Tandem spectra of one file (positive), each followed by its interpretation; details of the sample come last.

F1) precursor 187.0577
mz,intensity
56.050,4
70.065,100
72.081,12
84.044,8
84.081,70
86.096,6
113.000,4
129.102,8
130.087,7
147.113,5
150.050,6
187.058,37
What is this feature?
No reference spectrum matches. No confident formula. Fragments with one fitting formula: 84.044 C4H6NO+. Retention 18 s.

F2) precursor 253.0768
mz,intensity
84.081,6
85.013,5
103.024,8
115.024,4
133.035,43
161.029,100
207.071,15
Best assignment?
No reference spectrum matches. No confident formula. Neutral losses: CH2O2 to 207.071. Fragments with one fitting formula: 84.081 C5H10N+. Retention 18 s.

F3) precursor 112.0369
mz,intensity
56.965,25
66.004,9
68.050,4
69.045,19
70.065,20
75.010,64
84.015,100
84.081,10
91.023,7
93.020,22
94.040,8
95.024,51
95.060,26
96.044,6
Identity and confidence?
Ion formula probably C3H7NNaO2+. Possibly formed in the source. Retention 18 s.

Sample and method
Sample origin: Mus musculus
MS platform: Q Exactive
Material: cecum tissue
Method: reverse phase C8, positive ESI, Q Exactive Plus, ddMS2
Health: Chagas disease
Time: 12 days post infection
Treatment: Trypanosoma cruzi infection
Title: Mice GIMap Large-Intestine Positive
MassIVE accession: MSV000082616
